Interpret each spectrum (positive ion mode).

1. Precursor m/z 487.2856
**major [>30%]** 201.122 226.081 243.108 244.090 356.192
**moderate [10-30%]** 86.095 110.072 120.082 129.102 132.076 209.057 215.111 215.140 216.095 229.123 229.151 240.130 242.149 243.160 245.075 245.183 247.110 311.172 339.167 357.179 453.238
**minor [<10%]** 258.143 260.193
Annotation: By mass alone: 129.102 C6H13N2O+. Tentative formulas, best first: C21H39N6O7+, score 0.14. Observed at 3.4 min.

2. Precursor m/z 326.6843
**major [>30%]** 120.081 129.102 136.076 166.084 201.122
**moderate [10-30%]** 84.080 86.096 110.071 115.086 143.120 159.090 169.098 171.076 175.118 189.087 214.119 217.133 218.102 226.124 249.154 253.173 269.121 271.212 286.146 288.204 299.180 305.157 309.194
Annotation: By mass alone: 115.086 C5H11N2O+, 86.096 C5H12N+. Observed at 3.4 min.

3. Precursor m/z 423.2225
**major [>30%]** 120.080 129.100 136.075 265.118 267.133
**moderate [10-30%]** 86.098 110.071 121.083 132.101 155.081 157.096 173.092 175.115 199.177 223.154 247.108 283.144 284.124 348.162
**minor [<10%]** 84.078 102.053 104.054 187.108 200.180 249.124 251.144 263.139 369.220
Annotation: Best ion formula, uncertain: C20H31N4O6+. Observed at 3.3 min.
Peak formulas, by exact mass: 110.071 = C5H8N3+ | 120.080 = C8H10N+ | 132.101 = C6H14NO2+ | 136.075 = C8H10NO+ | 155.081 = C7H11N2O2+ | 223.154 = C11H19N4O+ | 263.139 = C14H19N2O3+ | 267.133 = C13H19N2O4+ | 284.124 = C12H18N3O5+

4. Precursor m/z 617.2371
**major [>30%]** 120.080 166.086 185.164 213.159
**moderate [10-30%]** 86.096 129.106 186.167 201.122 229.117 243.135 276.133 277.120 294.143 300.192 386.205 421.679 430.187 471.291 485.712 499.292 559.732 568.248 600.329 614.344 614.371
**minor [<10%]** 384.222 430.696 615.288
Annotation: By mass alone: 120.080 C8H10N+, 86.096 C5H12N+. Observed at 3.4 min.

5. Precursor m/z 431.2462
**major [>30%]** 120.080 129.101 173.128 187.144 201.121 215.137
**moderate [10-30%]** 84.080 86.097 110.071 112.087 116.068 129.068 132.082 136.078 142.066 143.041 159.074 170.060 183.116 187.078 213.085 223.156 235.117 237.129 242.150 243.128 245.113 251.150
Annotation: By mass alone: 173.128 C8H17N2O2+, 129.101 C6H13N2O+, 120.080 C8H10N+, 110.071 C5H8N3+, 84.080 C5H10N+. Observed at 3.4 min.

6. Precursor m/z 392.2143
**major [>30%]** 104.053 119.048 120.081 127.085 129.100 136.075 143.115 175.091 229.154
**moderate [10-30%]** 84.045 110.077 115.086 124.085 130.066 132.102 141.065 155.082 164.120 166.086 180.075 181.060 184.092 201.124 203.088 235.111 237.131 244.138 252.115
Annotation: By mass alone: 166.086 C9H12NO2+, 141.065 C6H9N2O2+, 136.075 C8H10NO+, 132.102 C6H14NO2+, 120.081 C8H10N+, 115.086 C5H11N2O+. Observed at 3.3 min.

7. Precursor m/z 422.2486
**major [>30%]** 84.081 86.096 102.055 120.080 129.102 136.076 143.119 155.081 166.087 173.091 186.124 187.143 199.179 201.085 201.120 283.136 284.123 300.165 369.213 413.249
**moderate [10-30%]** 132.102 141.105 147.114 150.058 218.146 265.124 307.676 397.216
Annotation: By mass alone: 173.091 C7H13N2O3+, 155.081 C7H11N2O2+, 132.102 C6H14NO2+, 129.102 C6H13N2O+, 120.080 C8H10N+, 102.055 C4H8NO2+, 86.096 C5H12N+, 84.081 C5H10N+. Tentative formulas, best first: C18H36N3O8+, score 0.11. Observed at 3.4 min.

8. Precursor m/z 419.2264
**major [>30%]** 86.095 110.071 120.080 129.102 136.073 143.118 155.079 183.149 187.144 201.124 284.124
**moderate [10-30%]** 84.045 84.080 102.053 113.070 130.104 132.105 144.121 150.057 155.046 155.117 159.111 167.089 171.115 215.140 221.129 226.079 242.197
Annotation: By mass alone: 155.117 C8H15N2O+, 120.080 C8H10N+, 113.070 C5H9N2O+, 110.071 C5H8N3+, 84.080 C5H10N+. Observed at 3.4 min.

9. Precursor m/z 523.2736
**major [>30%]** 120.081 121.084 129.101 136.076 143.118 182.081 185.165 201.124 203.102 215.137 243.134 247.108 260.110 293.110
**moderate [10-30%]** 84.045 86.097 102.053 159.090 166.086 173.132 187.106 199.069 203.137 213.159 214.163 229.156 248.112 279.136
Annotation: C25H39N4O8+; most likely C25H38N4O8 as [M+H]+. No structure assigned. Likely class: Polypeptides. Observed at 3.3 min.
Peak formulas, by exact mass: 84.045 = C4H6NO+ | 120.081 = C8H10N+ | 136.076 = C8H10NO+ | 143.118 = C7H15N2O+ | 159.090 = C10H11N2+ | 166.086 = C9H12NO2+ | 173.132 = C13H17+ | 182.081 = C9H12NO3+ | 187.106 = C8H15N2O3+ | 203.102 = C8H15N2O4+ | 203.137 = C9H19N2O3+ | 213.159 = C11H21N2O2+ | 229.156 = C14H19N3+• | 247.108 = C13H15N2O3+ | 260.110 = C9H16N4O5+• | 279.136 = C17H17N3O+•

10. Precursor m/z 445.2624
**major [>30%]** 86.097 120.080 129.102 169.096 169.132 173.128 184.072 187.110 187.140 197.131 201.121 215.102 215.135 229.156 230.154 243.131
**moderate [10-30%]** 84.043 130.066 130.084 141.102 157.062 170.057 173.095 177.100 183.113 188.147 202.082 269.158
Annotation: By mass alone: 173.128 C8H17N2O2+, 169.096 C8H13N2O2+, 141.102 C7H13N2O+, 129.102 C6H13N2O+, 120.080 C8H10N+. Observed at 3.3 min.

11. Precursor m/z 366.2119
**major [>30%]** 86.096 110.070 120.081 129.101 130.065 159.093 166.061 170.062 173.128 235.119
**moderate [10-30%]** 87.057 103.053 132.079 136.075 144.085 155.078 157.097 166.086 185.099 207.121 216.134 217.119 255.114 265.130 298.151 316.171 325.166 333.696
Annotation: By mass alone: 173.128 C8H17N2O2+, 166.086 C9H12NO2+, 157.097 C7H13N2O2+, 136.075 C8H10NO+, 130.065 C9H8N+, 86.096 C5H12N+. Observed at 3.4 min.

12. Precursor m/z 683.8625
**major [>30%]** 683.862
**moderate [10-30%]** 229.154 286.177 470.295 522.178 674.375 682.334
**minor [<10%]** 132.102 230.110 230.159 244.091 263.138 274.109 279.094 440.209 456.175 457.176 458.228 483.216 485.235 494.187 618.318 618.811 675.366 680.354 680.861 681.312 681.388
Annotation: By mass alone: 132.102 C6H14NO2+. Observed at 3.3 min.

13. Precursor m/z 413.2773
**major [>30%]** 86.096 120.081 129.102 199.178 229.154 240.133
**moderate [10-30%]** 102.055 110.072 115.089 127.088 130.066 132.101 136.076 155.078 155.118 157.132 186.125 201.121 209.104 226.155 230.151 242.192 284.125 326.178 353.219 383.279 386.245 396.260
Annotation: By mass alone: 155.118 C8H15N2O+, 132.101 C6H14NO2+, 129.102 C6H13N2O+, 86.096 C5H12N+. Observed at 3.4 min.

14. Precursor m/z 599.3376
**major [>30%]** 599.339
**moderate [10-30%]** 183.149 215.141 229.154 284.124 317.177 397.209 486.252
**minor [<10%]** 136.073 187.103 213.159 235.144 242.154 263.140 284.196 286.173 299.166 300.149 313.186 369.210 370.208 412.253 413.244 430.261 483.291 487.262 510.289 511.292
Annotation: C27H47N6O9+; most likely C27H46N6O9 as [M+H]+. No structure assigned. This scan alone may not settle the call. Observed at 3.3 min.
Peak formulas, by exact mass: 183.149 = C10H19N2O+ | 213.159 = C11H21N2O2+ | 215.141 = C13H17N3+• | 229.154 = C11H21N2O3+ | 235.144 = C13H19N2O2+ | 242.154 = C16H20NO+ | 284.124 = C14H20O6+• | 284.196 = C14H26N3O3+ | 286.173 = C11H22N6O3+• | 299.166 = C8H23N6O6+ | 313.186 = C14H25N4O4+ | 317.177 = C8H25N6O7+ | 369.210 = C16H33O9+ | 397.209 = C20H31NO7+• | 483.291 = C22H39N6O6+ | 486.252 = C21H36N5O8+ | 510.289 = C24H40N5O7+ (C3H7NO2 lost) | 599.339 = C27H47N6O9+ (precursor)

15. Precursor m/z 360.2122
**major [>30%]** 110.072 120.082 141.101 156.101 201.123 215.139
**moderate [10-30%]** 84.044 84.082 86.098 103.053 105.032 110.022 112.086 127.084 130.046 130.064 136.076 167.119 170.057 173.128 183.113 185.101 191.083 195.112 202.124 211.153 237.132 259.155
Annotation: Best ion formula, uncertain: C16H30N3O6+. This scan alone may not settle the call. Observed at 3.5 min.
Peak formulas, by exact mass: 84.044 = C4H6NO+ | 105.032 = C7H5O+ | 110.022 = C5H4NO2+ | 110.072 = C5H8N3+ | 112.086 = C5H10N3+ | 130.064 = C9H8N+ | 136.076 = C8H10NO+ | 141.101 = C7H13N2O+ | 156.101 = C8H14NO2+ | 170.057 = C8H10O4+• | 173.128 = C8H17N2O2+ | 183.113 = C9H15N2O2+ | 195.112 = C10H15N2O2+ | 201.123 = C9H17N2O3+ | 215.139 = C10H19N2O3+ | 237.132 = C10H21O6+
Candidates for C16H29N3O6 [M+H]+, with the chance of each: Asp-Ile-Ile, CCC(C)C(NC(=O)C(NC(=O)C(N)CC(=O)O)C(C)CC)C(=O)O 0.13 | Asp-Ile-Leu, CCC(C)C(NC(=O)C(N)CC(=O)O)C(=O)NC(CC(C)C)C(=O)O 0.09 | Asp-Leu-Leu, CC(C)CC(NC(=O)C(CC(C)C)NC(=O)C(N)CC(=O)O)C(=O)O 0.06 | Asp-Leu-Ile, CCC(C)C(NC(=O)C(CC(C)C)NC(=O)C(N)CC(=O)O)C(=O)O 0.06 | Leu-Asp-Leu, CC(C)CC(N)C(=O)NC(CC(=O)O)C(=O)NC(CC(C)C)C(=O)O 0.04 | not listed 0.62

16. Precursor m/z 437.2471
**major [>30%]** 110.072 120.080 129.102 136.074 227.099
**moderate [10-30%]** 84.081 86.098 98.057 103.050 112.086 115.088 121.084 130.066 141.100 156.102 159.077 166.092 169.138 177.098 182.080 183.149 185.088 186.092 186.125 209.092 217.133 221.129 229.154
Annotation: By mass alone: 129.102 C6H13N2O+, 120.080 C8H10N+, 103.050 C3H7N2O2+. Observed at 3.3 min.

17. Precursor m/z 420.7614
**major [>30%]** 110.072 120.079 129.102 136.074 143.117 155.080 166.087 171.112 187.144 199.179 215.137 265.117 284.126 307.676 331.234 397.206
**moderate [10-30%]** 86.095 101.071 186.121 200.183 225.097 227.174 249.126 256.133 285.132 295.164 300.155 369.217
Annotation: By mass alone: 171.112 C8H15N2O2+, 143.117 C7H15N2O+, 129.102 C6H13N2O+, 101.071 C4H9N2O+. Observed at 3.3 min.

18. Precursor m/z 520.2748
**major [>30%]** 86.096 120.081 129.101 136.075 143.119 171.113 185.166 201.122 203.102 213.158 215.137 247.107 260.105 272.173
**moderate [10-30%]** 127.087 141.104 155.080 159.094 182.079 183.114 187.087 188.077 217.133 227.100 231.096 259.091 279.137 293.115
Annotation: Best ion formula, uncertain: C25H38N5O7+. This scan alone may not settle the call. Observed at 3.3 min.
Peak formulas, by exact mass: 86.096 = C5H12N+ | 120.081 = C8H10N+ | 127.087 = C6H11N2O+ | 129.101 = C6H13N2O+ | 136.075 = C8H10NO+ | 155.080 = C7H11N2O2+ | 171.113 = C8H15N2O2+ | 182.079 = C7H10N4O2+• | 187.087 = C11H11N2O+ | 188.077 = C5H10N5O3+ | 201.122 = C9H17N2O3+ | 203.102 = C8H15N2O4+ | 213.158 = C11H21N2O2+ | 215.137 = C10H19N2O3+ | 217.133 = C13H17N2O+ | 227.100 = C8H13N5O3+• | 231.096 = C9H15N2O5+ | 247.107 = C13H15N2O3+ | 259.091 = C10H15N2O6+ | 260.105 = C16H12N4+• | 279.137 = C19H19O2+

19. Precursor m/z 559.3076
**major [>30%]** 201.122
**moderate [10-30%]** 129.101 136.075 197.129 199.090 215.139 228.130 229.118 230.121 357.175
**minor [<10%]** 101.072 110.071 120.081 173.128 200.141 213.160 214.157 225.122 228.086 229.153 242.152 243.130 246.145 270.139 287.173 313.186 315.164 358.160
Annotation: Best ion formula, uncertain: C24H43N6O9+. This scan alone may not settle the call. Observed at 3.4 min.
Peak formulas, by exact mass: 101.072 = C4H9N2O+ | 110.071 = C5H8N3+ | 129.101 = C6H13N2O+ | 136.075 = C8H10NO+ | 173.128 = C8H17N2O2+ | 201.122 = C9H17N2O3+ | 214.157 = C15H20N+ | 225.122 = C11H17N2O3+ | 228.086 = C10H14NO5+ | 228.130 = C5H18N5O5+ | 229.153 = C11H21N2O3+ | 243.130 = C6H19N4O6+ | 313.186 = C14H25N4O4+ | 357.175 = C15H25N4O6+ | 358.160 = C15H24N3O7+

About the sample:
Sample origin: Homo sapiens
Acquired on: maXis
Method: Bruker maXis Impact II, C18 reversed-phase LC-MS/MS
Material: sputum
Clinical group: cystic fibrosis
Extract: ethyl acetate and methanol
Data set: Longitudinal CF Sputum Samples
Keywords: Cystic Fibrosis
